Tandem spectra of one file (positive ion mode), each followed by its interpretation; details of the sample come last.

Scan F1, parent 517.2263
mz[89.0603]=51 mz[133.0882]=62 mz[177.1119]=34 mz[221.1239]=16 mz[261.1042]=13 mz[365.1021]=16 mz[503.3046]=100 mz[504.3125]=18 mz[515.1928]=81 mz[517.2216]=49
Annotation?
By mass alone: 89.0603 C4H9O2+. Possible markers: 89.0603 (polyethylene glycol unit). No formula scored well. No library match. Eluted at 159 s.

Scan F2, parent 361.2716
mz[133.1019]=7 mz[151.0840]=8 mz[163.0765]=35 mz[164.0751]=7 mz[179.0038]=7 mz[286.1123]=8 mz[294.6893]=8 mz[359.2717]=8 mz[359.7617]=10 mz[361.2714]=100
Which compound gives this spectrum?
By mass alone: 133.1019 C10H13+. No formula scored well. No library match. Eluted at 404 s.

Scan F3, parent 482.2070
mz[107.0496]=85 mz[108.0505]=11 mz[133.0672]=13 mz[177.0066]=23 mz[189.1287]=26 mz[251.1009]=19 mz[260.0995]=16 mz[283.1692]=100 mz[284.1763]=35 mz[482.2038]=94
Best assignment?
By mass alone: 107.0496 C7H7O+. No formula scored well. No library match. Eluted at 215 s.

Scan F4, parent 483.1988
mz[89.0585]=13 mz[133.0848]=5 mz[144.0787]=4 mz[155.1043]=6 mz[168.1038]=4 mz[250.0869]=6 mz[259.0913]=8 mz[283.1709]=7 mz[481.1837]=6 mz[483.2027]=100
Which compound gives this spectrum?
No formula scored well. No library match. Eluted at 218 s.

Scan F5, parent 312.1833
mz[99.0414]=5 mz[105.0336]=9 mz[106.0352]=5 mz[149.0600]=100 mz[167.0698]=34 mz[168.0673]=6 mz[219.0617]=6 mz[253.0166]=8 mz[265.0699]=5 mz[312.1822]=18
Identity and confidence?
Candidate ion formulas, none certain: C13H30NO5S+ (score 0.11, explains 45%). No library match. Eluted at 126 s.

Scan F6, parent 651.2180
mz[125.0592]=2 mz[307.0931]=12[C17H16NaO4+] mz[335.2123]=2 mz[337.1055]=100 mz[338.1067]=13 mz[339.1050]=2 mz[365.1337]=4 mz[366.1439]=2
What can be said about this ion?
Tentative composition C36H36NaO10+. (p = 0.62). Eluted at 291 s.

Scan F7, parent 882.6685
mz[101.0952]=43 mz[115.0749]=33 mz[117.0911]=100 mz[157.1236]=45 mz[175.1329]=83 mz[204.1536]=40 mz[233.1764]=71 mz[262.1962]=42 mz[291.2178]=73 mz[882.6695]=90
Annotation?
By mass alone: 117.0911 C6H13O2+. No formula scored well. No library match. Eluted at 565 s.

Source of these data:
Source: Homo sapiens
Mass spectrometer: maXis
Study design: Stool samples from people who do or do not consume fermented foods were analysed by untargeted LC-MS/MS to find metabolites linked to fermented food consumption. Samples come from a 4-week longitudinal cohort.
This injection: material: feces
Data set: Danone fermentation study
Accession: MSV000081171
